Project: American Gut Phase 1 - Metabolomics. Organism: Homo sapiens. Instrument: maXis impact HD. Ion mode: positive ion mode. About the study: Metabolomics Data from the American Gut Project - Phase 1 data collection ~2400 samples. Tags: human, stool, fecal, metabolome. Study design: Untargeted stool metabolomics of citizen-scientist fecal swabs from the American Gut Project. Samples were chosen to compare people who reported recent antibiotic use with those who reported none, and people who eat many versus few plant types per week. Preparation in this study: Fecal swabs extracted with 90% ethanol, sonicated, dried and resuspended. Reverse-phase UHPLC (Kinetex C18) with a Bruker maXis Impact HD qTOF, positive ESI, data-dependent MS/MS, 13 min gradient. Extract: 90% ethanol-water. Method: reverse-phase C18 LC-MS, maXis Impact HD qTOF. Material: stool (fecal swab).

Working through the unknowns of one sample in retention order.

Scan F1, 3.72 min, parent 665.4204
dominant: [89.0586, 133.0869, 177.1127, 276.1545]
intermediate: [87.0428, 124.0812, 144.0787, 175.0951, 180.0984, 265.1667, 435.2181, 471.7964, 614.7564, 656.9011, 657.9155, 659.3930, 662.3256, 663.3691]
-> Best ion formula, uncertain: C32H61N2O12+. Another ion of the same compound would help confirm this.

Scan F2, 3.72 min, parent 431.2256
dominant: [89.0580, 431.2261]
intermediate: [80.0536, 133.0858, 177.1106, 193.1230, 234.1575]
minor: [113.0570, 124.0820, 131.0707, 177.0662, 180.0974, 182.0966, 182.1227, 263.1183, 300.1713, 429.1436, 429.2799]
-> Best ion formula, uncertain: C19H36NaO9+. Another ion of the same compound would help confirm this.

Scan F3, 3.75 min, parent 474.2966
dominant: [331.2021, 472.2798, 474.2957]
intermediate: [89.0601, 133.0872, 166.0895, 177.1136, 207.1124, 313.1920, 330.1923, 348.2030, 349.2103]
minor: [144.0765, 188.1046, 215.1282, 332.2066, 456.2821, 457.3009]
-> Fragments with one fitting formula: 144.0765 C5H10N3O2+.

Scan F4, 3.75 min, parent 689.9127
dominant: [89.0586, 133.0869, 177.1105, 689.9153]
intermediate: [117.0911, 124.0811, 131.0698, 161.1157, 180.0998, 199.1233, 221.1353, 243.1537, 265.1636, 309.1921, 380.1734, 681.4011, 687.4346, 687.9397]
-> Fragments with one fitting formula: 131.0698 C6H11O3+, 117.0911 C6H13O2+.

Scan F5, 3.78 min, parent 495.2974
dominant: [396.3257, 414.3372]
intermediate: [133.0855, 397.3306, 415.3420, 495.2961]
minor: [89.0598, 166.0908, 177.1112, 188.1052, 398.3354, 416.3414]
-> Best ion formula, uncertain: C28H39N4O4+. The call may need more than this one scan. Much of the strong signal is not assigned to this ion.

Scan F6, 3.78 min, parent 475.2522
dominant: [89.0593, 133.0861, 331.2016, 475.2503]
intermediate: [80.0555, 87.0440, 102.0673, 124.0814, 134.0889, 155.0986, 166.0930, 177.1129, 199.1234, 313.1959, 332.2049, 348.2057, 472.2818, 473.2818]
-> Composition C21H40NaO10+; not identified further. Another ion of the same compound would help confirm this.

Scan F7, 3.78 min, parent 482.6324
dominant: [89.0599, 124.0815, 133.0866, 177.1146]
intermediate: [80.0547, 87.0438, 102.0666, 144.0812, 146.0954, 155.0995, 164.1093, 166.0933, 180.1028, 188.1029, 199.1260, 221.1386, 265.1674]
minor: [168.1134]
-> Fragments with one fitting formula: 168.1134 C8H14N3O+, 89.0599 C4H9O2+, 87.0438 C4H7O2+.

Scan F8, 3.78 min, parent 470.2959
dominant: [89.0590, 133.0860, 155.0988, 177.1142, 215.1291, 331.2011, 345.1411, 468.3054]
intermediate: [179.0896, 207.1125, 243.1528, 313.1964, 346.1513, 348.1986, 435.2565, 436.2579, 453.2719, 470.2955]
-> Composition C21H44NO10+; not identified further. A better scan would help confirm this.

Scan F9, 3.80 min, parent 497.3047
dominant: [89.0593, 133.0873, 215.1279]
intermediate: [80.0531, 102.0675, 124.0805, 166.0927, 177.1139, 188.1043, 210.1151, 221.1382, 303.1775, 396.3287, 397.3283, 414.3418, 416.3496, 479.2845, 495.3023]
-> Fragments with one fitting formula: 89.0593 C4H9O2+.

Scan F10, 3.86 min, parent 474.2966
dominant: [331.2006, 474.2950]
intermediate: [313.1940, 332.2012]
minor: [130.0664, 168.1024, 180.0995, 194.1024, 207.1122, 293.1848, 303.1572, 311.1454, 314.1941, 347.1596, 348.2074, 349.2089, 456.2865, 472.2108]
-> Best ion formula, uncertain: C26H40N3O5+.
Fragment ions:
  168.1024 C9H14NO2+
  194.1024 C7H16NO5+
  207.1122 C11H15N2O2+
  293.1848 C16H25N2O3+
  313.1940 C24H25+
  331.2006 C19H27N2O3+
  347.1596 C18H23N2O5+
  348.2074 C24H28O2+•
  474.2950 C26H40N3O5+ (precursor)

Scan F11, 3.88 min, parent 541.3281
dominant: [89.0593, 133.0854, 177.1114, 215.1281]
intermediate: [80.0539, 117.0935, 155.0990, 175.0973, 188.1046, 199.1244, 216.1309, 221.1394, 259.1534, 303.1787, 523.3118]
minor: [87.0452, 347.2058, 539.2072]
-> Fragments with one fitting formula: 133.0854 C6H13O3+, 89.0593 C4H9O2+.

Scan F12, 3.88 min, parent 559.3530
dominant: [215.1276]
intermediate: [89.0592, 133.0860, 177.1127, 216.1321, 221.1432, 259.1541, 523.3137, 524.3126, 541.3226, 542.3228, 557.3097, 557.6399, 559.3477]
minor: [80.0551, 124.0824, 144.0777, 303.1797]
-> Fragments with one fitting formula: 133.0860 C6H13O3+, 89.0592 C4H9O2+.

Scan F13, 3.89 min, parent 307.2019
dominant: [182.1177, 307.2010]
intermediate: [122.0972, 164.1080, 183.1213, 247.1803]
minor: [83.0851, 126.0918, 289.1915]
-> C17H27N2O3+; most likely C17H26N2O3 as [M+H]+. No structure assigned. A better scan would help confirm this.
Fragment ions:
  122.0972 C8H12N+
  126.0918 C7H12NO+
  182.1177 C10H16NO2+
  247.1803 C15H23N2O+ (C2H4O2 lost)
  289.1915 C17H25N2O2+ (H2O lost)
  307.2010 C17H27N2O3+ (precursor)

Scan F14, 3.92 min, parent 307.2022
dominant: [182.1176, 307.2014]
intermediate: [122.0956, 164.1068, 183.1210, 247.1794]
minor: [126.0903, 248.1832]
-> Best ion formula, uncertain: C17H27N2O3+.
Fragment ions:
  122.0956 C8H12N+
  164.1068 C10H14NO+
  182.1176 C10H16NO2+
  247.1794 C15H23N2O+ (C2H4O2 lost)
  307.2014 C17H27N2O3+ (precursor)

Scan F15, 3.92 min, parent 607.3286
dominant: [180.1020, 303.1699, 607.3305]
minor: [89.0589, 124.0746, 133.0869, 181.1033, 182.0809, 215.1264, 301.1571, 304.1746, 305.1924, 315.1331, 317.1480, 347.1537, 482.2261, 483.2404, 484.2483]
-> Best ion formula, uncertain: C27H52NaO13+. Another ion of the same compound would help confirm this.

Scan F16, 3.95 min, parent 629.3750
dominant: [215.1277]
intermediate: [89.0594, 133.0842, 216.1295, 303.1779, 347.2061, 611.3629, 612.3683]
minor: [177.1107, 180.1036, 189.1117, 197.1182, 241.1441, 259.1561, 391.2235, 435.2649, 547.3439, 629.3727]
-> C29H57O14+; most likely C29H56O14 as [M+H]+. No structure assigned. A better scan would help confirm this.
Fragment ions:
  89.0594 C4H9O2+
  189.1117 C9H17O4+
  215.1277 C11H19O4+
  241.1441 C13H21O4+
  347.2061 C17H31O7+
  611.3629 C29H55O13+ (H2O lost)
  629.3727 C29H57O14+ (precursor)
Chance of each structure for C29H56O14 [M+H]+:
  C#CCOCCOCCOCCOCCOCCOCCOCCOCCOCCOCCOCCOCCOCCO (0.35)
  none of these (0.65)

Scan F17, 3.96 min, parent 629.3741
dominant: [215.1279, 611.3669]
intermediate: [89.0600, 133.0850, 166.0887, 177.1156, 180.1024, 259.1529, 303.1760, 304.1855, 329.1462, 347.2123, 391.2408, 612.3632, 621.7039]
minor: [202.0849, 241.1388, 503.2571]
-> C29H57O14+; most likely C29H56O14 as [M+H]+. No structure assigned. A better scan would help confirm this.
Fragment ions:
  89.0600 C4H9O2+
  133.0850 C6H13O3+
  215.1279 C11H19O4+
  259.1529 C13H23O5+
Chance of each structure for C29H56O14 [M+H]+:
  C#CCOCCOCCOCCOCCOCCOCCOCCOCCOCCOCCOCCOCCOCCO (0.35)
  none of these (0.65)

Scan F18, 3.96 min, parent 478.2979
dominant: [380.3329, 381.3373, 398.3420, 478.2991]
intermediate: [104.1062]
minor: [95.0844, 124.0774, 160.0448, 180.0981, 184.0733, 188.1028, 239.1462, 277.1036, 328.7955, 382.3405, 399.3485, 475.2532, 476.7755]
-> Best ion formula, uncertain: C27H44NO4S+. A better scan would help confirm this.

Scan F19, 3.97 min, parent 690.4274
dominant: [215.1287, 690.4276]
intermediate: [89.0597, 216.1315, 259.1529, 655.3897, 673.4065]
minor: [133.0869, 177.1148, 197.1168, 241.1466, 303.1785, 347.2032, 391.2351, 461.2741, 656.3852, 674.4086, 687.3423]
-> Best ion formula, uncertain: C31H64NO15+. Another ion of the same compound would help confirm this.

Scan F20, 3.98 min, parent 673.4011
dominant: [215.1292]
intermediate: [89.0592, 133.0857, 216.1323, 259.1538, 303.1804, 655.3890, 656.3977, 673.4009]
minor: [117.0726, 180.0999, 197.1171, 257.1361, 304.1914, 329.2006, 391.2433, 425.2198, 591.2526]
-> Best ion formula, uncertain: C31H61O15+. A better scan would help confirm this.

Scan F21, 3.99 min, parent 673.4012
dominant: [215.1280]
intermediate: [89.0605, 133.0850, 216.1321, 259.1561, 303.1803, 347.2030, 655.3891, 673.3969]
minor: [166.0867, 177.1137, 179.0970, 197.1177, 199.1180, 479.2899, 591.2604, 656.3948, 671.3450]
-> Best ion formula, uncertain: C31H61O15+. A better scan would help confirm this.
Fragment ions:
  89.0605 C4H9O2+
  133.0850 C6H13O3+
  197.1177 C11H17O3+
  215.1280 C11H19O4+
  303.1803 C15H27O6+
  655.3891 C31H59O14+ (H2O lost)
  673.3969 C31H61O15+ (precursor)

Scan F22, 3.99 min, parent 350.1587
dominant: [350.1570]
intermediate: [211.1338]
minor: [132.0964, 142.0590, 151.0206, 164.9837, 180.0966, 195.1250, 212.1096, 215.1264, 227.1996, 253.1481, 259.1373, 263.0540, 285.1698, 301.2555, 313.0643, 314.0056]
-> No confident match or formula.

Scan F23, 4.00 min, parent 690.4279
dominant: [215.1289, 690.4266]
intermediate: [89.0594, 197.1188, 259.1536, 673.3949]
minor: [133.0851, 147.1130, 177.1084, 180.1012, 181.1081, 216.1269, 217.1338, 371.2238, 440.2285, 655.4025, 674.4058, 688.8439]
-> Composition C31H64NO15+; not identified further. A better scan would help confirm this.

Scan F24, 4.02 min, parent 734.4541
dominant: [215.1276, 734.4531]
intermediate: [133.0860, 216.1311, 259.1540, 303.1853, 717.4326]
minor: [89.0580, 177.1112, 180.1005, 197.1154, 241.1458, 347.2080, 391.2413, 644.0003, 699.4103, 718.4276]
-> C33H68NO16+; most likely C33H64O16 as [M+NH4]+. No structure assigned. A better scan would help confirm this.
Fragment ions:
  133.0860 C6H13O3+
  177.1112 C8H17O4+
  215.1276 C11H19O4+
  259.1540 C13H23O5+
  734.4531 C33H68NO16+ (precursor)
Chance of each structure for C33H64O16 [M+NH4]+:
  O=C(O)CCCCCCCC(=O)OCCOCCOCCOCCOCCOCCOCCOCCOCCOCCOCCOCCO (in silico) (0.16)
  none of these (0.84)

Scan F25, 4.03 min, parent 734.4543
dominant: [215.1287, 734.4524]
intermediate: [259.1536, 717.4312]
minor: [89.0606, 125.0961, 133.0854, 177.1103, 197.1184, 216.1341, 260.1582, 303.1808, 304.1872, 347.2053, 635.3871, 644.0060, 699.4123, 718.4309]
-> Best ion formula, uncertain: C33H68NO16+. A better scan would help confirm this.
